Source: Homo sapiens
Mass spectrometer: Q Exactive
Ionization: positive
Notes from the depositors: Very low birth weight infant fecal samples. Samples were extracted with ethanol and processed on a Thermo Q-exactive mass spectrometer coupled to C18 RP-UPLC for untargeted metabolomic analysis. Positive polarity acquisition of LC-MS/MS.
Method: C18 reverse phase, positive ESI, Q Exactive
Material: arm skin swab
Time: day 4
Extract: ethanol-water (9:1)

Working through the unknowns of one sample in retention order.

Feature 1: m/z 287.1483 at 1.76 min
m=167.0704 i=100 "C9H11O3+" | m=163.0755 i=50 | m=195.1016 i=36 "C11H15O3+" | m=107.0491 i=33 "C7H7O+" | m=213.1122 i=31 "C11H17O4+" | m=135.0804 i=16 "C9H11O+" | m=168.0737 i=10 | m=211.0965 i=6 "C11H15O4+" | m=164.0789 i=6 | m=193.0861 i=6 "C11H13O3+" | m=196.1051 i=5 | m=214.1156 i=4 | m=207.1381 i=4 | m=253.1070 i=3 | m=108.0524 i=3 | m=149.0962 i=3 | m=125.0598 i=3 | m=180.0781 i=2
Annotation: Likely formula C14H22O6 ([M+H]+, ion C14H23O6+).
Possible structures for C14H22O6 [M+H]+ (probability): 0.14 COc1cc(CCCO)cc(OC)c1OC(CO)CO | 0.86 none of these

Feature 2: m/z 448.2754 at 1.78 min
m=87.0442 i=100 "C4H7O2+" | m=89.0598 i=23 "C4H9O2+" | m=131.0704 i=15 "C6H11O3+" | m=113.0598 i=13 "C6H9O2+" | m=213.1123 i=12 "C11H17O4+" | m=167.0705 i=11 "C9H11O3+" | m=133.0860 i=11 "C6H13O3+" | m=163.0755 i=7 "C10H11O2+" | m=195.1017 i=6 "C11H15O3+" | m=175.0966 i=4 "C8H15O4+" | m=73.0287 i=4 "C3H5O2+" | m=88.0475 i=4 | m=95.0492 i=4 "C6H7O+" | m=219.1229 i=4 "C10H19O5+" | m=73.0651 i=4 | m=177.1123 i=3 | m=157.0860 i=3 | m=59.0496 i=3
Annotation: Tentative composition C18H42NO11+.

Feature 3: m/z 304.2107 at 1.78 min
m=137.0598 i=100 "C8H9O2+" | m=139.0391 i=89 "C7H7O3+" | m=179.0705 i=61 | m=151.0391 i=61 "C8H7O3+" | m=241.1438 i=50 "C13H21O4+" | m=99.0441 i=48 "C5H7O2+" | m=223.1334 i=47 "C13H19O3+" | m=251.1279 i=40 | m=155.0340 i=35 "C7H7O4+" | m=205.1225 i=35 "C13H17O2+" | m=269.1375 i=30 | m=123.0441 i=29 "C7H7O2+" | m=125.0598 i=28 "C7H9O2+" | m=109.0650 i=26 "C7H9O+" | m=141.0910 i=26 "C8H13O2+" | m=97.0649 i=25 "C6H9O+" | m=111.0804 i=25 "C7H11O+" | m=183.1017 i=24
Annotation: Tentative composition C15H30NO5+. This ion alone may not settle the call.

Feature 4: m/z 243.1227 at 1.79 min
m=123.0805 i=100 | m=95.0492 i=82 "C6H7O+" | m=149.0962 i=74 "C10H13O+" | m=207.1381 i=71 | m=99.0441 i=50 "C5H7O2+" | m=125.0961 i=38 | m=153.0910 i=34 "C9H13O2+" | m=107.0855 i=32 "C8H11+" | m=109.0648 i=29 "C7H9O+" | m=151.0754 i=29 "C9H11O2+" | m=95.0855 i=28 "C7H11+" | m=101.0597 i=25 "C5H9O2+" | m=143.1067 i=23 "C8H15O2+" | m=81.0700 i=23 "C6H9+" | m=167.1067 i=22 "C10H15O2+" | m=141.0911 i=21 "C8H13O2+" | m=105.0699 i=18 "C8H9+" | m=243.1228 i=17 "C12H19O5+ precursor"
Annotation: Likely formula C12H18O5 ([M+H]+, ion C12H19O5+).

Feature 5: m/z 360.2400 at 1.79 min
m=360.2386 i=100 "C18H34NO6+ precursor" | m=102.0914 i=92 "C5H12NO+" | m=146.1177 i=71 "C7H16NO2+" | m=159.0654 i=33 "C7H11O4+" | m=123.1169 i=24 "C9H15+" | m=181.0497 i=16 "C9H9O4+" | m=163.0755 i=13 "C10H11O2+" | m=62.0605 i=12 "C2H8NO+" | m=81.0701 i=10 "C6H9+" | m=99.0441 i=8 "C5H7O2+" | m=106.0861 i=7 "C4H12NO2+" | m=84.0812 i=7 "C5H10N+" | m=123.0444 i=6 "C7H7O2+" | m=209.0448 i=6 | m=105.0337 i=6 "C7H5O+" | m=147.1217 i=5 | m=95.0491 i=5 "C6H7O+" | m=129.0184 i=5 "C5H5O4+"
Annotation: Tentative composition C18H34NO6+. This scan alone may not settle the call.

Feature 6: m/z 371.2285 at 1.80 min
m=89.0598 i=100 "C4H9O2+" | m=99.0441 i=55 "C5H7O2+" | m=133.0861 i=49 "C6H13O3+" | m=177.1123 i=10 "C8H17O4+" | m=117.0550 i=7 "C5H9O3+" | m=87.0441 i=6 "C4H7O2+" | m=73.0287 i=5 "C3H5O2+" | m=161.0811 i=4 "C7H13O4+" | m=90.0632 i=4 | m=353.1948 i=4 | m=181.0496 i=4 | m=109.0651 i=4 | m=183.1018 i=4 | m=123.0807 i=3 | m=97.0650 i=3 | m=95.0492 i=3 | m=125.0594 i=3 | m=170.0553 i=2
Annotation: [M+H]+ of C16H34O9, probably Octaethylene glycol, OCCOCCOCCOCCOCCOCCOCCOCCO. Likely class: Organooxygen compounds.
Possible structures for C16H34O9 [M+H]+ (probability): 0.74 Octaethylene glycol, OCCOCCOCCOCCOCCOCCOCCOCCO | 0.26 none of these

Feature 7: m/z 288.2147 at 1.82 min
m=207.1381 i=100 "C13H19O2+" | m=149.0962 i=59 "C10H13O+" | m=101.0598 i=41 "C5H9O2+" | m=99.0441 i=29 "C5H7O2+" | m=225.1486 i=29 "C13H21O3+" | m=253.1066 i=25 | m=143.1068 i=19 "C8H15O2+" | m=208.1415 i=17 | m=125.0597 i=16 "C7H9O2+" | m=125.0961 i=16 | m=123.0805 i=14 | m=207.1043 i=13 | m=121.1012 i=13 "C9H13+" | m=235.0967 i=11 | m=109.0649 i=11 "C7H9O+" | m=107.0855 i=11 "C8H11+" | m=83.0494 i=10 "C5H7O+" | m=71.0495 i=9 "C4H7O+"
Annotation: Likely formula C15H26O4 ([M+NH4]+, ion C15H30NO4+).

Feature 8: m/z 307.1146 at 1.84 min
m=207.1381 i=100 | m=307.1146 i=53 "C14H20NaO6+ precursor" | m=225.1488 i=52 | m=149.0962 i=40 "C10H13O+" | m=101.0598 i=35 "C5H9O2+" | m=243.1591 i=27 | m=99.0441 i=26 "C5H7O2+" | m=143.1068 i=24 "C8H15O2+" | m=208.1413 i=21 | m=125.0962 i=15 | m=123.0803 i=12 | m=167.1067 i=10 "C10H15O2+" | m=226.1519 i=10 | m=107.0855 i=8 "C8H11+" | m=161.1327 i=8 "C12H17+" | m=109.0648 i=8 "C7H9O+" | m=153.0911 i=8 "C9H13O2+" | m=189.1275 i=7 "C13H17O+"
Annotation: Likely formula C14H20O6 ([M+Na]+, ion C14H20NaO6+). This ion alone may not settle the call.

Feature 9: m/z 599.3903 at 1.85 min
m=184.1697 i=100 "C11H22NO+" | m=216.1233 i=81 "C10H18NO4+" | m=84.0809 i=63 "C5H10N+" | m=298.2006 i=50 "C16H28NO4+" | m=123.1168 i=39 "C9H15+" | m=599.3909 i=36 "C31H55N2O9+ precursor" | m=159.0653 i=23 "C7H11O4+" | m=202.1073 i=18 "C9H16NO4+" | m=283.1508 i=13 "C10H23N2O7+" | m=115.0388 i=11 "C5H7O3+" | m=285.1801 i=11 "C14H25N2O4+" | m=166.1586 i=11 "C11H20N+" | m=81.0701 i=11 "C6H9+" | m=299.2039 i=9 | m=217.1263 i=8 | m=385.2693 i=8 "C20H37N2O5+" | m=185.1732 i=8 | m=242.1392 i=7 "C12H20NO4+"
Annotation: Tentative composition C31H55N2O9+.

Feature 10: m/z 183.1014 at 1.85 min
m=74.0603 i=100 | m=123.0805 i=68 | m=99.0441 i=57 "C5H7O2+" | m=165.0912 i=28 "C10H13O2+" | m=95.0856 i=26 "C7H11+" | m=183.1018 i=26 "C10H15O3+ precursor" | m=137.0963 i=22 "C9H13O+" | m=119.0856 i=21 "C9H11+" | m=113.9637 i=20 | m=95.0492 i=18 "C6H7O+" | m=125.0598 i=17 "C7H9O2+" | m=93.0700 i=16 "C7H9+" | m=81.0701 i=14 "C6H9+" | m=147.0806 i=14 "C10H11O+" | m=97.0649 i=12 "C6H9O+" | m=155.1068 i=11 "C9H15O2+" | m=71.0495 i=10 "C4H7O+" | m=127.0754 i=10 "C7H11O2+"
Annotation: Likely formula C10H14O3 ([M+H]+, ion C10H15O3+).

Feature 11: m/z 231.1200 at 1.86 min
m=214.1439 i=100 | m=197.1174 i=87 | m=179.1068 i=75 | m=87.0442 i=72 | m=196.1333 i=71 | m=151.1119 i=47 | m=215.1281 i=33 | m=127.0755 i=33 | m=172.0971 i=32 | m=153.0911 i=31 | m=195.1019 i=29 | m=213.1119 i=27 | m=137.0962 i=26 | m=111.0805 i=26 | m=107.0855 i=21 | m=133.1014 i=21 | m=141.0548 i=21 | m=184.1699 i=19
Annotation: Small ions: 133.1014 C10H13+, 107.0855 C8H11+.

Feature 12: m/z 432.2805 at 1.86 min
m=89.0598 i=100 "C4H9O2+" | m=133.0860 i=58 "C6H13O3+" | m=177.1122 i=15 "C8H17O4+" | m=415.2542 i=10 "C18H39O10+" | m=87.0442 i=6 "C4H7O2+" | m=90.0631 i=4 | m=134.0893 i=3 | m=416.2572 i=3 | m=221.1387 i=3 | m=131.0705 i=2
Annotation: [M+NH4]+ of C18H38O10, probably Nonaethylene glycol, OCCOCCOCCOCCOCCOCCOCCOCCOCCO. Likely class: Organooxygen compounds.
Possible structures for C18H38O10 [M+NH4]+ (probability): 0.88 Nonaethylene glycol, OCCOCCOCCOCCOCCOCCOCCOCCOCCO | 0.12 none of these

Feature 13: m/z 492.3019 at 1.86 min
m=87.0442 i=100 "C4H7O2+" | m=89.0598 i=28 "C4H9O2+" | m=113.0597 i=18 "C6H9O2+" | m=133.0860 i=16 "C6H13O3+" | m=131.0704 i=12 "C6H11O3+" | m=73.0287 i=5 "C3H5O2+" | m=88.0475 i=4 | m=117.0911 i=4 "C6H13O2+" | m=175.0967 i=4 "C8H15O4+" | m=73.0651 i=4 | m=157.0860 i=4 | m=95.0492 i=4 | m=177.1123 i=3 | m=59.0496 i=3 | m=205.0472 i=3 | m=69.0339 i=3 | m=447.3471 i=2
Annotation: [M+NH4]+ of C20H42O12; a weak lead is OCCOCCOCCOCCOCCOOCCOCCOCCOCCOCCO or something close to it.
Possible structures for C20H42O12 [M+NH4]+ (probability): 0.20 OCCOCCOCCOCCOCCOOCCOCCOCCOCCOCCO | 0.80 none of these

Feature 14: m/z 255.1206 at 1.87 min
m=255.1203 i=100 "C11H20NaO5+ precursor" | m=99.0441 i=46 "C5H7O2+" | m=195.1010 i=32 "C11H15O3+" | m=109.0649 i=28 "C7H9O+" | m=111.0804 i=25 "C7H11O+" | m=237.1121 i=24 | m=95.0492 i=20 "C6H7O+" | m=149.0961 i=19 "C10H13O+" | m=219.1020 i=19 | m=177.0912 i=18 "C11H13O2+" | m=191.1067 i=18 | m=169.0860 i=18 "C9H13O3+" | m=125.0597 i=18 "C7H9O2+" | m=97.0649 i=15 "C6H9O+" | m=135.0805 i=14 "C9H11O+" | m=95.0856 i=14 "C7H11+" | m=107.0856 i=14 "C8H11+" | m=209.1175 i=14
Annotation: Tentative composition C11H20NaO5+. This scan alone may not settle the call.

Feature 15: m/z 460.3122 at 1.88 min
m=89.0598 i=100 "C4H9O2+" | m=133.0861 i=75 "C6H13O3+" | m=103.0391 i=36 "C4H7O3+" | m=177.1120 i=25 "C8H17O4+" | m=415.2532 i=20 "C18H39O10+" | m=87.0441 i=14 "C4H7O2+" | m=127.0391 i=13 "C6H7O3+" | m=145.0497 i=9 "C6H9O4+" | m=447.3477 i=8 | m=109.0286 i=8 "C6H5O2+" | m=99.0442 i=5 "C5H7O2+" | m=85.0285 i=5 "C4H5O2+" | m=140.0685 i=5 | m=416.2584 i=5 | m=263.0901 i=4 | m=167.0699 i=4 "C9H11O3+" | m=460.3098 i=4 "C20H46NO10+ precursor" | m=245.0814 i=4
Annotation: [M+NH4]+ of C20H42O10; best candidate, uncertain: PEG-10EO, CCOCCOCCOCCOCCOCCOCCOCCOCCOCCO. Likely class: Organooxygen compounds.
Possible structures for C20H42O10 [M+NH4]+ (probability): 0.51 PEG-10EO, CCOCCOCCOCCOCCOCCOCCOCCOCCOCCO | 0.49 none of these

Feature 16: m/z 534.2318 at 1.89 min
m=137.0599 i=100 "C8H9O2+" | m=161.0599 i=40 "C10H9O2+" | m=271.0966 i=35 "C16H15O4+" | m=193.0861 i=22 "C11H13O3+" | m=133.0649 i=11 "C9H9O+" | m=167.0705 i=11 "C9H11O3+" | m=297.1120 i=10 "C18H17O4+" | m=315.1224 i=10 "C18H19O5+" | m=285.1118 i=9 "C17H17O4+" | m=138.0631 i=8 | m=149.0599 i=8 "C9H9O2+" | m=179.0704 i=7 "C10H11O3+" | m=147.0441 i=7 "C9H7O2+" | m=272.1004 i=5 | m=162.0631 i=5 | m=105.0699 i=5 "C8H9+" | m=273.1123 i=5 "C16H17O4+" | m=265.0851 i=4
Annotation: Likely formula C27H32O10 ([M+NH4]+, ion C27H36NO10+).
Possible structures for C27H32O10 [M+NH4]+ (probability): 0.18 COc1cc(C(O)C(CO)Oc2ccc(C(O)C(CO)c3ccc(O)c(OC)c3)cc2OC)ccc1O | 0.82 none of these

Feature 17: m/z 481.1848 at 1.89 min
m=137.0598 i=100 "C8H9O2+" | m=297.1116 i=19 "C18H17O4+" | m=315.1222 i=13 "C18H19O5+" | m=265.0860 i=12 "C17H13O3+" | m=285.1119 i=9 "C17H17O4+" | m=138.0632 i=7 | m=161.0600 i=3 | m=167.0703 i=3 | m=298.1144 i=3 | m=271.0961 i=3 | m=117.0910 i=3 | m=309.1125 i=3 | m=266.0901 i=2 | m=316.1266 i=2 | m=237.0913 i=2
Annotation: Tentative composition C27H29O8+.

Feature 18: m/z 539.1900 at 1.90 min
m=539.1880 i=100 "C27H32NaO10+ precursor" | m=175.0368 i=65 "C8H8NaO3+" | m=249.1125 i=55 "C14H17O4+" | m=281.1361 i=33 "C13H22NaO5+" | m=87.0443 i=27 "C4H7O2+" | m=140.0685 i=13 | m=283.1517 i=11 "C13H24NaO5+" | m=89.0598 i=9 "C4H9O2+" | m=250.1157 i=9 | m=295.1151 i=9 "C13H20NaO6+" | m=181.0494 i=8 "C9H9O4+" | m=113.0599 i=7 "C6H9O2+" | m=267.1558 i=7 "C13H24NaO4+" | m=185.0803 i=6 "C9H13O4+" | m=265.1049 i=4 "C12H18NaO5+" | m=297.1663 i=4 | m=447.3441 i=4 | m=88.0476 i=4
Annotation: Likely formula C27H32O10 ([M+Na]+, ion C27H32NaO10+). This ion alone may not settle the call.

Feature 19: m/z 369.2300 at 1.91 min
m=369.2265 i=100 "C20H33O6+ precursor" | m=351.1779 i=19 | m=89.0597 i=8 "C4H9O2+" | m=351.2163 i=8 "C20H31O5+" | m=83.0494 i=7 "C5H7O+" | m=71.0494 i=6 "C4H7O+" | m=99.0441 i=5 "C5H7O2+" | m=124.0869 i=5 | m=133.0859 i=5 "C6H13O3+" | m=352.1808 i=5 | m=97.0647 i=5 "C6H9O+" | m=109.0648 i=5 "C7H9O+" | m=95.0492 i=5 "C6H7O+" | m=127.0756 i=4 "C7H11O2+" | m=295.1521 i=4 | m=87.0442 i=4 "C4H7O2+" | m=115.0756 i=4 "C6H11O2+" | m=123.0428 i=4
Annotation: Tentative composition C20H33O6+. This scan alone may not settle the call.

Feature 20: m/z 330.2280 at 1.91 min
m=102.0914 i=100 "C5H12NO+" | m=330.2272 i=42 "C17H32NO5+ precursor" | m=123.1169 i=19 "C9H15+" | m=179.0340 i=11 | m=81.0701 i=7 "C6H9+" | m=123.0441 i=7 "C7H7O2+" | m=209.1173 i=7 | m=151.0391 i=6 "C8H7O3+" | m=103.0947 i=6 | m=303.0860 i=6 | m=62.0605 i=6 "C2H8NO+" | m=99.0441 i=5 "C5H7O2+" | m=151.0754 i=5 "C9H11O2+" | m=125.0598 i=5 "C7H9O2+" | m=137.0600 i=4 "C8H9O2+" | m=129.0546 i=4 "C6H9O3+" | m=128.1069 i=4 "C7H14NO+" | m=95.0491 i=4
Annotation: Tentative composition C17H32NO5+. This scan alone may not settle the call.

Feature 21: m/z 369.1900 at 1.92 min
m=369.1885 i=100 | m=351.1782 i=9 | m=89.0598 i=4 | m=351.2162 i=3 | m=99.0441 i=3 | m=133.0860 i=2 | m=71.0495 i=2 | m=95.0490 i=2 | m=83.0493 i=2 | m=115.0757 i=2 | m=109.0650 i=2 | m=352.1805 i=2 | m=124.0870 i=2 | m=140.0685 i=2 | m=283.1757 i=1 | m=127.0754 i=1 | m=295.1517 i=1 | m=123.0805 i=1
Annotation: Neutral losses: H2O to 351.1782. Small ions: 115.0757 C6H11O2+, 89.0598 C4H9O2+, 71.0495 C4H7O+.

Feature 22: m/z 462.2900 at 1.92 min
m=87.0442 i=100 "C4H7O2+" | m=209.0809 i=69 "C11H13O4+" | m=89.0598 i=67 "C4H9O2+" | m=191.0702 i=38 "C11H11O3+" | m=287.0804 i=35 | m=133.0861 i=31 "C6H13O3+" | m=231.0545 i=18 | m=305.0892 i=18 | m=177.0544 i=18 "C10H9O3+" | m=216.1237 i=17 "C10H18NO4+" | m=137.0599 i=17 "C8H9O2+" | m=131.0703 i=16 "C6H11O3+" | m=217.1262 i=16 | m=113.0598 i=15 "C6H9O2+" | m=265.1065 i=14 | m=123.1166 i=13 "C9H15+" | m=90.0633 i=12 | m=246.1324 i=11 "C11H20NO5+"
Annotation: Likely formula C19H40O11 ([M+NH4]+, ion C19H44NO11+). This scan alone may not settle the call.
Possible structures for C19H40O11 [M+NH4]+ (probability): 0.30 COC(O)COCCOCCOCCOCCOCCOCCOCCOCCO | 0.10 OCCOCCOCCOCCOCCOCCOCCOCCOCCOCO | 0.60 none of these

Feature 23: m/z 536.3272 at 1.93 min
m=87.0442 i=100 "C4H7O2+" | m=89.0598 i=36 "C4H9O2+" | m=113.0598 i=19 "C6H9O2+" | m=133.0860 i=18 "C6H13O3+" | m=195.1018 i=17 "C11H15O3+" | m=131.0703 i=12 "C6H11O3+" | m=181.0497 i=9 "C9H9O4+" | m=137.0599 i=8 "C8H9O2+" | m=73.0287 i=6 "C3H5O2+" | m=95.0492 i=5 "C6H7O+" | m=177.1125 i=5 "C8H17O4+" | m=175.0964 i=4 "C8H15O4+" | m=157.0861 i=4 "C8H13O3+" | m=73.0651 i=4 "C4H9O+" | m=138.0630 i=4 | m=117.0912 i=4 | m=69.0339 i=4 | m=88.0476 i=4
Annotation: Likely formula C22H46O13 ([M+NH4]+, ion C22H50NO13+).

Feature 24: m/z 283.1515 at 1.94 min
m=283.1513 i=100 "C13H24NaO5+ precursor" | m=265.1414 i=29 "C13H22NaO4+" | m=95.0492 i=10 "C6H7O+" | m=99.0441 i=9 "C5H7O2+" | m=247.1328 i=6 | m=266.1447 i=5 | m=205.1225 i=5 "C13H17O2+" | m=139.0755 i=5 "C8H11O2+" | m=109.0648 i=5 "C7H9O+" | m=153.0910 i=3 "C9H13O2+" | m=111.0803 i=3 "C7H11O+" | m=123.0804 i=3 | m=125.0598 i=3 "C7H9O2+" | m=97.0649 i=3 "C6H9O+" | m=229.1221 i=3 | m=165.0909 i=3 "C10H13O2+" | m=95.0855 i=3 "C7H11+" | m=223.1332 i=3 "C13H19O3+"
Annotation: Likely formula C13H24O5 ([M+Na]+, ion C13H24NaO5+). This scan alone may not settle the call.

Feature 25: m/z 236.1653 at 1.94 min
m=97.1012 i=100 "C7H13+" | m=125.0962 i=100 | m=217.1436 i=43 | m=55.0547 i=41 "C4H7+" | m=83.0857 i=34 "C6H11+" | m=107.0855 i=32 "C8H11+" | m=143.1068 i=26 "C8H15O2+" | m=236.1645 i=26 "C14H22NO2+ precursor" | m=79.0545 i=21 "C6H7+" | m=219.1019 i=16 | m=81.0701 i=15 "C6H9+" | m=126.0995 i=13 | m=98.1045 i=12 | m=150.1279 i=11 "C10H16N+" | m=99.0441 i=11 "C5H7O2+" | m=67.0546 i=10 "C5H7+" | m=69.0339 i=9 "C4H5O+" | m=218.1468 i=9
Annotation: The ion is C14H22NO2+. This scan alone may not settle the call.
